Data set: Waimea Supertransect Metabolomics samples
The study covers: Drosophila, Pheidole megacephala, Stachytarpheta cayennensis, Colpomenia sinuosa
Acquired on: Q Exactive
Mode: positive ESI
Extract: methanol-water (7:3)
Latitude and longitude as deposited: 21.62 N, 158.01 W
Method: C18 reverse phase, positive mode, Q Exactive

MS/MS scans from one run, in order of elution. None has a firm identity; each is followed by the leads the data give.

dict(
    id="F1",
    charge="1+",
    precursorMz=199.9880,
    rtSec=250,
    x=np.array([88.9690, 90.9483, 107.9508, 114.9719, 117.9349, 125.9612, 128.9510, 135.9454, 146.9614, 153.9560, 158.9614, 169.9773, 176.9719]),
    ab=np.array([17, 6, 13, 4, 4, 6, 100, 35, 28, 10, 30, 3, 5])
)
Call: Likely inorganic or metal-containing ion. Confidence 0.80.

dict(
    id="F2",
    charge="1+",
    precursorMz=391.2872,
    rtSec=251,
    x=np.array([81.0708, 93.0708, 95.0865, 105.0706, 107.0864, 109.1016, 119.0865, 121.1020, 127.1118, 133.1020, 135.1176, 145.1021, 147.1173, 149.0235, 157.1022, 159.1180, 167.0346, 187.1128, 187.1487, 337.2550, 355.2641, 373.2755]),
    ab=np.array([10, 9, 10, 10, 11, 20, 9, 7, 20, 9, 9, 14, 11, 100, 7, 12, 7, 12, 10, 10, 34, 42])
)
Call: Fragments with one fitting formula: 159.1180 C12H15+, 157.1022 C12H13+, 147.1173 C11H15+, 145.1021 C11H13+, 135.1176 C10H15+, 133.1020 C10H13+, 119.0865 C9H11+, 109.1016 C8H13+, 107.0864 C8H11+, 105.0706 C8H9+, 95.0865 C7H11+, 93.0708 C7H9+, 81.0708 C6H9+.

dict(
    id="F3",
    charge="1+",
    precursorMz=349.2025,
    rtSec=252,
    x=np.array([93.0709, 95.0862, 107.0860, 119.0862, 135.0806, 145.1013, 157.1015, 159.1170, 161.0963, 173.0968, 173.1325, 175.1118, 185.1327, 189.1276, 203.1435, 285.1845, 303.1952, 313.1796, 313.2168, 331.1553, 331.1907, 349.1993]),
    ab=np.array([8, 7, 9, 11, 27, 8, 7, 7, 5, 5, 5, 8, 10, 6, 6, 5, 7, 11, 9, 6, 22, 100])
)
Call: Formula candidates: C20H29O5+ 0.70. Assuming C20H29O5+: main product ions: 331.1907 C20H27O4+, 313.1796 C20H25O3+, 303.1952 C19H27O3+, 285.1845 C19H25O2+, 203.1435 C14H19O+, 189.1276 C13H17O+, 185.1327 C14H17+, 175.1118 C12H15O+, 173.1325 C13H17+, 173.0968 C12H13O+, 161.0963 C11H13O+, 159.1170 C12H15+, 157.1015 C12H13+, 145.1013 C11H13+, 135.0806 C9H11O+, 119.0862 C9H11+, 107.0860 C8H11+, 95.0862 C7H11+, 93.0709 C7H9+. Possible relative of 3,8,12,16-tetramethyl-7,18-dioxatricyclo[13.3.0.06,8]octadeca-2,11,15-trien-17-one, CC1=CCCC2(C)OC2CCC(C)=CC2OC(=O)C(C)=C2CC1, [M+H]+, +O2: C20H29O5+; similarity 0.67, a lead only.

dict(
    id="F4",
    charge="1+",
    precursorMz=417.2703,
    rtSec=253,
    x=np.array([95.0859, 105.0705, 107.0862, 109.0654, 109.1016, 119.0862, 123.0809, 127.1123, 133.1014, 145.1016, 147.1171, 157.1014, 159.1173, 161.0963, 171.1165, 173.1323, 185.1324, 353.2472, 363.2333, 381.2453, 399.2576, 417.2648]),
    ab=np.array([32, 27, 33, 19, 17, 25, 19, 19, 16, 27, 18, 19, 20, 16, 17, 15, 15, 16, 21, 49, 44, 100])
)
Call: Fragments with one fitting formula: 173.1323 C13H17+, 171.1165 C13H15+, 159.1173 C12H15+, 157.1014 C12H13+, 147.1171 C11H15+, 145.1016 C11H13+, 133.1014 C10H13+, 127.1123 C8H15O+, 123.0809 C8H11O+, 119.0862 C9H11+, 109.1016 C8H13+, 109.0654 C7H9O+, 107.0862 C8H11+, 105.0705 C8H9+, 95.0859 C7H11+.

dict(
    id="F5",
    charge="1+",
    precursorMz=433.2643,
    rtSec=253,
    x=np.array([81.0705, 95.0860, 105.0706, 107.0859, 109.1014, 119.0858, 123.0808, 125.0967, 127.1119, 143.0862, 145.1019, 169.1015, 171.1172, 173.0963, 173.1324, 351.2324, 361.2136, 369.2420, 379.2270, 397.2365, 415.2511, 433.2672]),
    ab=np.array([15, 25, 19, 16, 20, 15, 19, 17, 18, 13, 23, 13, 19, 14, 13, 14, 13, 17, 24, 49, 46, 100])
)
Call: Fragments with one fitting formula: 173.1324 C13H17+, 171.1172 C13H15+, 169.1015 C13H13+, 145.1019 C11H13+, 143.0862 C11H11+, 125.0967 C8H13O+, 123.0808 C8H11O+, 119.0858 C9H11+, 109.1014 C8H13+, 107.0859 C8H11+, 105.0706 C8H9+, 95.0860 C7H11+, 81.0705 C6H9+.

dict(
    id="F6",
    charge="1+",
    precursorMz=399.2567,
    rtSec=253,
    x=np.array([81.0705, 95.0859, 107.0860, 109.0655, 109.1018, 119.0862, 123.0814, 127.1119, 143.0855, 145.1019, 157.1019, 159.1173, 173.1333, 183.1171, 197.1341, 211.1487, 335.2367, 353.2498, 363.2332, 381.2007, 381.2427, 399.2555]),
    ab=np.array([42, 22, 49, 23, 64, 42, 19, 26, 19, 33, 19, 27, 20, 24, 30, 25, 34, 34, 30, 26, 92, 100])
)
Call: Fragments with one fitting formula: 173.1333 C13H17+, 159.1173 C12H15+, 157.1019 C12H13+, 145.1019 C11H13+, 143.0855 C11H11+, 127.1119 C8H15O+, 123.0814 C8H11O+, 119.0862 C9H11+, 109.1018 C8H13+, 109.0655 C7H9O+, 107.0860 C8H11+, 95.0859 C7H11+, 81.0705 C6H9+.

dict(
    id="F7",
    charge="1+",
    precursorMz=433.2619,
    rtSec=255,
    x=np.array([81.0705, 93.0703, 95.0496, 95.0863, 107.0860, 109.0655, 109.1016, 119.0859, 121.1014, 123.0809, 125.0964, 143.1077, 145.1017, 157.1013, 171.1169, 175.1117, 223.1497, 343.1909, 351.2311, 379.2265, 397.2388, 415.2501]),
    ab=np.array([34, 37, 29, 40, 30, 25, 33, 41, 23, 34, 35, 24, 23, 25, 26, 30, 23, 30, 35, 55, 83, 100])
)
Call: Fragments with one fitting formula: 171.1169 C13H15+, 157.1013 C12H13+, 145.1017 C11H13+, 143.1077 C8H15O2+, 125.0964 C8H13O+, 123.0809 C8H11O+, 119.0859 C9H11+, 109.1016 C8H13+, 109.0655 C7H9O+, 107.0860 C8H11+, 95.0863 C7H11+, 95.0496 C6H7O+, 93.0703 C7H9+, 81.0705 C6H9+. Formula candidates: C26H33N4O2+ 0.11.

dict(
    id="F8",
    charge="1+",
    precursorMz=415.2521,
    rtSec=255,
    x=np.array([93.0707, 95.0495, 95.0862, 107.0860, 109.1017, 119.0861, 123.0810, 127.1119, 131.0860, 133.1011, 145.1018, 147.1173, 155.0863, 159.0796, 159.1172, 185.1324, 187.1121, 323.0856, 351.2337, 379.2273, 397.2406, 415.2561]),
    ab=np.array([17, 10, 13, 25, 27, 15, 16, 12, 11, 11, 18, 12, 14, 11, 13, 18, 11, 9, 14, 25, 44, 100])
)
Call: Fragments with one fitting formula: 159.1172 C12H15+, 155.0863 C12H11+, 147.1173 C11H15+, 145.1018 C11H13+, 133.1011 C10H13+, 131.0860 C10H11+, 123.0810 C8H11O+, 119.0861 C9H11+, 109.1017 C8H13+, 107.0860 C8H11+, 95.0862 C7H11+, 95.0495 C6H7O+, 93.0707 C7H9+.

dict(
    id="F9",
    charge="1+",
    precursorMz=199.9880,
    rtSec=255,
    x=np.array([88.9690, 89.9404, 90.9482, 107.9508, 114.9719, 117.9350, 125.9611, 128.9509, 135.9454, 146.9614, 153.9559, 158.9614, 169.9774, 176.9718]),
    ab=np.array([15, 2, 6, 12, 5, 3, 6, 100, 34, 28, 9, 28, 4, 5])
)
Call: Likely inorganic or metal-containing ion. Confidence 0.80.

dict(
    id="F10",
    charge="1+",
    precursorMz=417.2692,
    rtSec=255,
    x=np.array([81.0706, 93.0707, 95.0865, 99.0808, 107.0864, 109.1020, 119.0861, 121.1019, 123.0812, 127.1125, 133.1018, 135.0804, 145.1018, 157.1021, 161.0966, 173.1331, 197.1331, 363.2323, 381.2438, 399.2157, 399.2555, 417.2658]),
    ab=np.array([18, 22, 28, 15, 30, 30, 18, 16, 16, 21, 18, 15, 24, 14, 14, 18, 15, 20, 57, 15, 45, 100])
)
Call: Fragments with one fitting formula: 173.1331 C13H17+, 157.1021 C12H13+, 145.1018 C11H13+, 133.1018 C10H13+, 127.1125 C8H15O+, 123.0812 C8H11O+, 119.0861 C9H11+, 109.1020 C8H13+, 107.0864 C8H11+, 99.0808 C6H11O+, 95.0865 C7H11+, 93.0707 C7H9+, 81.0706 C6H9+.

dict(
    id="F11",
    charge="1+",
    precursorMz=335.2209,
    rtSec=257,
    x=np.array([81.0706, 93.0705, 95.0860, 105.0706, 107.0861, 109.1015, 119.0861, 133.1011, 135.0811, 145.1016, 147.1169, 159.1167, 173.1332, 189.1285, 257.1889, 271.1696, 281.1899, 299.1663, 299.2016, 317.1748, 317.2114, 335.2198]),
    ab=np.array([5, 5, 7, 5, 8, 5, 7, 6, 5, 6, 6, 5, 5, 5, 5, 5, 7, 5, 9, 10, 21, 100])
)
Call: Losses from the precursor: H2O to 317.2114, 3 H2O to 281.1899. Fragments with one fitting formula: 173.1332 C13H17+, 159.1167 C12H15+, 147.1169 C11H15+, 145.1016 C11H13+, 135.0811 C9H11O+, 133.1011 C10H13+, 119.0861 C9H11+, 109.1015 C8H13+, 107.0861 C8H11+, 105.0706 C8H9+, 95.0860 C7H11+, 93.0705 C7H9+, 81.0706 C6H9+.

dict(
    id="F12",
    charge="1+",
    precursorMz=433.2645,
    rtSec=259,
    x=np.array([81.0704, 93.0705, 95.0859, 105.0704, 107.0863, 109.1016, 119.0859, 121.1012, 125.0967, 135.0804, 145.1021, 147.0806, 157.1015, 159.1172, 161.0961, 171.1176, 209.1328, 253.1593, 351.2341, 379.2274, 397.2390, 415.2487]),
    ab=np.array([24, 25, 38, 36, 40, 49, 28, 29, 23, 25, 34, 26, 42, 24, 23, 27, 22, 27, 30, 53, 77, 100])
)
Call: Fragments with one fitting formula: 171.1176 C13H15+, 159.1172 C12H15+, 157.1015 C12H13+, 145.1021 C11H13+, 125.0967 C8H13O+, 119.0859 C9H11+, 109.1016 C8H13+, 107.0863 C8H11+, 105.0704 C8H9+, 95.0859 C7H11+, 93.0705 C7H9+, 81.0704 C6H9+.

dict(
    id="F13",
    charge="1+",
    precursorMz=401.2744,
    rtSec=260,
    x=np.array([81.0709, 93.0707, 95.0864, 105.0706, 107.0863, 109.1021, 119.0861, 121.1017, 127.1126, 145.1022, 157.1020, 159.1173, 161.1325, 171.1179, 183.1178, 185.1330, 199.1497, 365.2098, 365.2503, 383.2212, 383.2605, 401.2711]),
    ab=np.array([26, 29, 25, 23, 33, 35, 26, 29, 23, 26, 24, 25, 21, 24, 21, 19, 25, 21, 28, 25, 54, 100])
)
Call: Fragments with one fitting formula: 171.1179 C13H15+, 161.1325 C12H17+, 159.1173 C12H15+, 157.1020 C12H13+, 145.1022 C11H13+, 127.1126 C8H15O+, 119.0861 C9H11+, 109.1021 C8H13+, 107.0863 C8H11+, 105.0706 C8H9+, 95.0864 C7H11+, 93.0707 C7H9+.

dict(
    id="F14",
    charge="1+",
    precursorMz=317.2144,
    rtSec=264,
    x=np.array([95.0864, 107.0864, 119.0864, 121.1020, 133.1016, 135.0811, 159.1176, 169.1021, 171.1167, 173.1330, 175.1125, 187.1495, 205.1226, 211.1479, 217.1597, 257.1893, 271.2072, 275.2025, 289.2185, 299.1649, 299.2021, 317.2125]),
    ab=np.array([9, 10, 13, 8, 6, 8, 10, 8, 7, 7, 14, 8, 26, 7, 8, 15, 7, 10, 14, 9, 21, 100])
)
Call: Fragments with one fitting formula: 107.0864 C8H11+, 95.0864 C7H11+.

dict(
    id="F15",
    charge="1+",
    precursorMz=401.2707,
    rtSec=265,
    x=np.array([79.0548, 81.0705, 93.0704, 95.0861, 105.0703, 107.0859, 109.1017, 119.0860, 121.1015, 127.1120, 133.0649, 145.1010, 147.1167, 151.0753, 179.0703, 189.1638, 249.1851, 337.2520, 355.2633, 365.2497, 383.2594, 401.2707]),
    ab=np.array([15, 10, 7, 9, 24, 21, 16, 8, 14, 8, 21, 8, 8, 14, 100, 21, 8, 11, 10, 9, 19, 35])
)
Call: The ion is C25H37O4+. This scan alone may not settle the call. Confidence 0.92.
Peak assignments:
  79.0548: C6H7+
  81.0705: C6H9+
  93.0704: C7H9+
  95.0861: C7H11+
  105.0703: C8H9+
  107.0859: C8H11+
  109.1017: C8H13+
  119.0860: C9H11+
  127.1120: C8H15O+
  133.0649: C9H9O+
  145.1010: C11H13+
  147.1167: C11H15+
  151.0753: C9H11O2+
  179.0703: C10H11O3+
  189.1638: C14H21+
  249.1851: C16H25O2+
  337.2520: C24H33O+ (loss of CH2O2 + H2O)
  355.2633: C24H35O2+ (loss of CH2O2)
  365.2497: C25H33O2+ (loss of 2 H2O)
  383.2594: C25H35O3+ (loss of H2O)
  401.2707: C25H37O4+ precursor

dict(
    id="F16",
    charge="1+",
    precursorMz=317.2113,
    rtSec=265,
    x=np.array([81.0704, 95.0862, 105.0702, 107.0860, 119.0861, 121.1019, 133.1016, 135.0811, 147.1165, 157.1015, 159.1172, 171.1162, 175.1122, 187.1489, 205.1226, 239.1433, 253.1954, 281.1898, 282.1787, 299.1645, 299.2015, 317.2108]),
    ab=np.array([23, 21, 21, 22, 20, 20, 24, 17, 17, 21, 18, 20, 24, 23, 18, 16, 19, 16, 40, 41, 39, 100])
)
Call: The ion is C20H29O3+. Confidence 1.00.
Peak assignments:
  81.0704: C6H9+
  95.0862: C7H11+
  105.0702: C8H9+
  107.0860: C8H11+
  119.0861: C9H11+
  133.1016: C10H13+
  135.0811: C9H11O+
  147.1165: C11H15+
  157.1015: C12H13+
  159.1172: C12H15+
  175.1122: C12H15O+
  187.1489: C14H19+
  205.1226: C13H17O2+
  239.1433: C17H19O+ (loss of C3H10O2)
  253.1954: C19H25+ (loss of CH2O2 + H2O)
  281.1898: C20H25O+ (loss of 2 H2O)
  299.2015: C20H27O2+ (loss of H2O)
  317.2108: C20H29O3+ precursor
Candidates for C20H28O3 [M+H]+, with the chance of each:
  CC1=CCCC2(C)OC2CCC(C)=CC2OC(=O)C(C)=C2CC1 7%
  CC1=CC2OC(=O)C(C)=C2CCC2(C)CCC=C(C)C(CC1)O2 4%
  other 89%

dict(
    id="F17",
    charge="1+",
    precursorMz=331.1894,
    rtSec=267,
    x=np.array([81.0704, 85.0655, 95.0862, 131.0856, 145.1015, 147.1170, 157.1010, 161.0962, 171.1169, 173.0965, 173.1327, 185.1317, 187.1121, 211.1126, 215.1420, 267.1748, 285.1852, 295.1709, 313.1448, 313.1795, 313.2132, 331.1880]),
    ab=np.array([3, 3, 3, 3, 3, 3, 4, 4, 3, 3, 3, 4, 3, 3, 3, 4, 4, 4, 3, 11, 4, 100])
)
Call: Losses from the precursor: H2O to 313.1795, CH2O2 to 285.1852, CH2O2 + H2O to 267.1748, C6H10O4 to 185.1317. Fragments with one fitting formula: 173.1327 C13H17+, 171.1169 C13H15+, 157.1010 C12H13+, 147.1170 C11H15+, 145.1015 C11H13+, 131.0856 C10H11+, 95.0862 C7H11+, 85.0655 C5H9O+, 81.0704 C6H9+.

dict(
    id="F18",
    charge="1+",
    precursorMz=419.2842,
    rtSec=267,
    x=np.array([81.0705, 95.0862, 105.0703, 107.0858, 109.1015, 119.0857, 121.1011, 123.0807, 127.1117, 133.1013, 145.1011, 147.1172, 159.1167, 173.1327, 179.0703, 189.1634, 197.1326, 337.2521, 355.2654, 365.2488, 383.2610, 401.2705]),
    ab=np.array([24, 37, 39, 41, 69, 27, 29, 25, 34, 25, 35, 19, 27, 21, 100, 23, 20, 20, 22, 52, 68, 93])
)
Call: Fragments with one fitting formula: 173.1327 C13H17+, 159.1167 C12H15+, 147.1172 C11H15+, 145.1011 C11H13+, 133.1013 C10H13+, 123.0807 C8H11O+, 119.0857 C9H11+, 109.1015 C8H13+, 107.0858 C8H11+, 105.0703 C8H9+, 95.0862 C7H11+, 81.0705 C6H9+.

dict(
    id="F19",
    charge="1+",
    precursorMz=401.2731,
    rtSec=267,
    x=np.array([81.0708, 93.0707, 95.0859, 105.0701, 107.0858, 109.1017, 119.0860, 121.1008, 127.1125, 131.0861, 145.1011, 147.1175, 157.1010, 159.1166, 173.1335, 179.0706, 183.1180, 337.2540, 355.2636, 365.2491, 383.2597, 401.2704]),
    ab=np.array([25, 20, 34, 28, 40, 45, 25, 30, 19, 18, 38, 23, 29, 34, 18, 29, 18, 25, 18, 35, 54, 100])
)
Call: Fragments with one fitting formula: 173.1335 C13H17+, 159.1166 C12H15+, 157.1010 C12H13+, 147.1175 C11H15+, 145.1011 C11H13+, 131.0861 C10H11+, 127.1125 C8H15O+, 119.0860 C9H11+, 109.1017 C8H13+, 107.0858 C8H11+, 105.0701 C8H9+, 95.0859 C7H11+, 93.0707 C7H9+, 81.0708 C6H9+.

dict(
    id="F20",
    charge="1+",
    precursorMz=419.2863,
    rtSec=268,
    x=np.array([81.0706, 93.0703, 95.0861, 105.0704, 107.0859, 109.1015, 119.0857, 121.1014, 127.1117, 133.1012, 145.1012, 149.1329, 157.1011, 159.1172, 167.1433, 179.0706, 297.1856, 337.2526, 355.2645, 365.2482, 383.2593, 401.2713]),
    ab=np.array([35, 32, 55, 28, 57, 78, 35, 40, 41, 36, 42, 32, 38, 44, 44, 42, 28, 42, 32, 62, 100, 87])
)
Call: Fragments with one fitting formula: 159.1172 C12H15+, 157.1011 C12H13+, 149.1329 C11H17+, 145.1012 C11H13+, 133.1012 C10H13+, 119.0857 C9H11+, 109.1015 C8H13+, 107.0859 C8H11+, 105.0704 C8H9+, 95.0861 C7H11+, 93.0703 C7H9+, 81.0706 C6H9+.

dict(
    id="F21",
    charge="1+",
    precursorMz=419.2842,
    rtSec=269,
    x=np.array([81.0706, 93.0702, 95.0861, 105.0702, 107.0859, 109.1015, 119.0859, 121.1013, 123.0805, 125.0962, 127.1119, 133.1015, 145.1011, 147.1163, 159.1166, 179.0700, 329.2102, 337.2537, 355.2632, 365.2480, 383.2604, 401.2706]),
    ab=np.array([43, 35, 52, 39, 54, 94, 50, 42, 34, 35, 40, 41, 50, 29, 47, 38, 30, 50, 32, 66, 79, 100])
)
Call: Fragments with one fitting formula: 159.1166 C12H15+, 145.1011 C11H13+, 133.1015 C10H13+, 127.1119 C8H15O+, 119.0859 C9H11+, 109.1015 C8H13+, 107.0859 C8H11+, 105.0702 C8H9+, 95.0861 C7H11+, 93.0702 C7H9+, 81.0706 C6H9+.

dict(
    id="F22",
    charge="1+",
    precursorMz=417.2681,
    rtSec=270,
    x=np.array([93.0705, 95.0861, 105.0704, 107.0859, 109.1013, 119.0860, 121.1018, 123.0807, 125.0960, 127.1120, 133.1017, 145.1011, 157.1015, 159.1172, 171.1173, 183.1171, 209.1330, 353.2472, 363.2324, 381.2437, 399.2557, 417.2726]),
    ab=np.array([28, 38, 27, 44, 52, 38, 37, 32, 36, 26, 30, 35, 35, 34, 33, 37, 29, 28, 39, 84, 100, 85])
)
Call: Fragments with one fitting formula: 171.1173 C13H15+, 159.1172 C12H15+, 157.1015 C12H13+, 145.1011 C11H13+, 133.1017 C10H13+, 127.1120 C8H15O+, 123.0807 C8H11O+, 119.0860 C9H11+, 109.1013 C8H13+, 107.0859 C8H11+, 105.0704 C8H9+, 95.0861 C7H11+, 93.0705 C7H9+.
